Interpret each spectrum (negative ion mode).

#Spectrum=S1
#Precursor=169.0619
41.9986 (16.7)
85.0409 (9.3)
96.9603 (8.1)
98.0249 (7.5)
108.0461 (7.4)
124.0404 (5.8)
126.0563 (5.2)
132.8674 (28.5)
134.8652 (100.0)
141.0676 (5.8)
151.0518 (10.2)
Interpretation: Best ion formula, uncertain: C7H9N2O3-. Some main peaks are unassigned, so the spectrum may be mixed. The spectrum may be mixed. RT 2.3 min. Collision energy 30.

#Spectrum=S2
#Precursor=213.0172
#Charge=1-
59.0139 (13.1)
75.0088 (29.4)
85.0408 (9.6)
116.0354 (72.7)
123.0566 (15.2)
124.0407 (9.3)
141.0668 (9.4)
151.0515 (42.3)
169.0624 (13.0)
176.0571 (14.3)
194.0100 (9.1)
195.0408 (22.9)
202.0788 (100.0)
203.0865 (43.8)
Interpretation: The ion is C6H10ClO6-. This ion alone may not settle the call. Some main peaks are unassigned, so the spectrum may be mixed. RT 2.3 min. Collision energy 30.

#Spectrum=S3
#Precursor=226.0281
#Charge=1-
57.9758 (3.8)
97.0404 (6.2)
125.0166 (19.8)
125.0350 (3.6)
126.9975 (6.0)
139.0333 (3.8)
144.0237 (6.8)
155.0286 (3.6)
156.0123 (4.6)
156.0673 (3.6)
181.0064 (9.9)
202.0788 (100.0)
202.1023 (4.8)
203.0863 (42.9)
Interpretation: C10H9ClNO3-; most likely C10H10ClNO3 as [M-H]-. No structure assigned. Some main peaks are unassigned, so the spectrum may be mixed. RT 2.3 min. Collision energy 30.

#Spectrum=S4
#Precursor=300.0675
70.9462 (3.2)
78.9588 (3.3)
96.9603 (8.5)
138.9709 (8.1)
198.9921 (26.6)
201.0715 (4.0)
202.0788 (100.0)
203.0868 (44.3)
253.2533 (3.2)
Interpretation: Ranked ion formulas (unconfirmed): C12H16ClN3O2P-, score 0.10. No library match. The spectrum may be mixed. RT 2.3 min. Collision energy 30.

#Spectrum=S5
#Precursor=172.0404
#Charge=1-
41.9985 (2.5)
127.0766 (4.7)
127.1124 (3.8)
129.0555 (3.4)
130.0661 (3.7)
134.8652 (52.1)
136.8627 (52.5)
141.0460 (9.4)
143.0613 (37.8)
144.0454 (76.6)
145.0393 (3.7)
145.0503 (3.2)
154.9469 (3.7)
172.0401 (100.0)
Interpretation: C10H6NO2-; most likely C10H7NO2 as [M-H]-. No structure assigned. RT 2.3 min. Collision energy 30.

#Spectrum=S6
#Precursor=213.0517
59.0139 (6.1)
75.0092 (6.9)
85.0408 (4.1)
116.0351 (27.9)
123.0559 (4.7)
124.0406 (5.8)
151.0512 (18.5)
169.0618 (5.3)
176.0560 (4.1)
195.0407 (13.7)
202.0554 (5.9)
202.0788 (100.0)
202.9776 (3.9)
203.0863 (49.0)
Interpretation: Best ion formula, uncertain: C8H9N2O5-. Some main peaks are unassigned, so the spectrum may be mixed. The spectrum may be mixed. RT 2.3 min. Collision energy 30.

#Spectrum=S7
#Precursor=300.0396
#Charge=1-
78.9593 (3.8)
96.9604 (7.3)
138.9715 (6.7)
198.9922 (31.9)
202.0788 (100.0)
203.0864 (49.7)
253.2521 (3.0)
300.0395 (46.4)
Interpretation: The ion is C8H14NO9S-. Some main peaks are unassigned, so the spectrum may be mixed. RT 2.3 min. Collision energy 30.

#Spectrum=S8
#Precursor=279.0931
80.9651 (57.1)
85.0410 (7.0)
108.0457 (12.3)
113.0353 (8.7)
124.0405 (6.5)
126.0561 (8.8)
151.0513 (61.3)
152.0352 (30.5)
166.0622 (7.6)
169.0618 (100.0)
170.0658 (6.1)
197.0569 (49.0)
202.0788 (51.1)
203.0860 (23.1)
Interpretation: Fragments with one fitting formula: 126.0561 C6H8NO2-, 124.0405 C6H6NO2-, 113.0353 C4H5N2O2-, 108.0457 C6H6NO-, 85.0410 C3H5N2O-. Formula: undetermined. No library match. The spectrum may be mixed. RT 2.3 min. Collision energy 30.

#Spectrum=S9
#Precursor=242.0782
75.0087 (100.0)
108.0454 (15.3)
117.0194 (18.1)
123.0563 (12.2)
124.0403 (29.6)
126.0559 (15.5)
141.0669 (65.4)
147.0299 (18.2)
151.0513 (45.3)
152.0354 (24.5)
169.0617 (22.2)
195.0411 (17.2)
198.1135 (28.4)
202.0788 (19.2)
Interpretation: Best ion formula, uncertain: C9H12N3O5-. The spectrum may be mixed. RT 2.4 min. Collision energy 30.
Peak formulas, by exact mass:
  195.0411 C8H7N2O4- (CH5NO lost)
  169.0617 C7H9N2O3- (C2H3NO2 lost)
  152.0354 C7H6NO3- (C2H6N2O2 lost)
  151.0513 C7H7N2O2- (C2H5NO3 lost)
  147.0299 C5H7O5- (C4H5N3 lost)
  141.0669 C6H9N2O2- (C3H3NO3 lost)
  126.0559 C6H8NO2- (C3H4N2O3 lost)
  124.0403 C6H6NO2- (C3H6N2O3 lost)
  123.0563 C6H7N2O- (C3H5NO4 lost)
  117.0194 C4H5O4- (C5H7N3O lost)
  108.0454 C6H6NO- (C3H6N2O4 lost)
  75.0087 C2H3O3- (C7H9N3O2 lost)

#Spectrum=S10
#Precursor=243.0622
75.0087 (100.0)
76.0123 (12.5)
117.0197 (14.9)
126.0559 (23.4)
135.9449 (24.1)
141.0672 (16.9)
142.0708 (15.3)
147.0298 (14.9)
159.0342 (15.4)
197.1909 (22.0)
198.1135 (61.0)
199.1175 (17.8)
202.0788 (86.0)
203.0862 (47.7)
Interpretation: Fragments with one fitting formula: 147.0298 C5H7O5-, 141.0672 C6H9N2O2-, 126.0559 C6H8NO2-, 117.0197 C4H5O4-, 75.0087 C2H3O3-. Formula: undetermined. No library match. The spectrum may be mixed. RT 2.4 min. Collision energy 30.

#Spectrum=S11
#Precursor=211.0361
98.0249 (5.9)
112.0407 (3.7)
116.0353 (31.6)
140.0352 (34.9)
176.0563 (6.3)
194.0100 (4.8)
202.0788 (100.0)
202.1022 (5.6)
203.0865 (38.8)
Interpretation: Fragments with one fitting formula: 140.0352 C6H6NO3-, 116.0353 C4H6NO3-, 98.0249 C4H4NO2-. Formula: undetermined. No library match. RT 2.4 min. Collision energy 30.

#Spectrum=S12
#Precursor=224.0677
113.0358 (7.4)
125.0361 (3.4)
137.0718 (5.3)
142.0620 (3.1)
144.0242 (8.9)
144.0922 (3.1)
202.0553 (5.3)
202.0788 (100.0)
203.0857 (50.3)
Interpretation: Best ion formula, uncertain: C9H10N3O4-. This ion alone may not settle the call. Some main peaks are unassigned, so the spectrum may be mixed. RT 2.4 min. Collision energy 30.

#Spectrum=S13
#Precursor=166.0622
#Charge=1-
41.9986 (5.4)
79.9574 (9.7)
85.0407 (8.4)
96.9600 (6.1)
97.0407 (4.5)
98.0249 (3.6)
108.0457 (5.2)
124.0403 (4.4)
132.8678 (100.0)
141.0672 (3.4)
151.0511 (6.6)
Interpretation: The ion is C7H8N3O2-. This scan alone may not settle the call. Some main peaks are unassigned, so the spectrum may be mixed. RT 2.4 min. Collision energy 30.

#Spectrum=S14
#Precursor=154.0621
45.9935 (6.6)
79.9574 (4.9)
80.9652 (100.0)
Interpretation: Best ion formula, uncertain: C6H8N3O2-. This scan alone may not settle the call. Some main peaks are unassigned, so the spectrum may be mixed. The spectrum may be mixed. RT 2.4 min. Collision energy 30.

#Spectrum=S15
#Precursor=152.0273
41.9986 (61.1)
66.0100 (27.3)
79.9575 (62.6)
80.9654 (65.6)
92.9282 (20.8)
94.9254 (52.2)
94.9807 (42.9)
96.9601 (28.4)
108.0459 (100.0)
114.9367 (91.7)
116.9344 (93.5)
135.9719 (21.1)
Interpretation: Reads as inorganic or metal-containing ion. The spectrum may be mixed. RT 2.4 min. Collision energy 30.

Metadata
Mass spectrometer: Thermo Orbitrap Exploris 120
This injection: run type: pooled QC; material: Tumor cells; chromatography: HILIC; ACQUITY UPLC BEH Amide (150 x 2.1 mm, 1.7 μm)
Data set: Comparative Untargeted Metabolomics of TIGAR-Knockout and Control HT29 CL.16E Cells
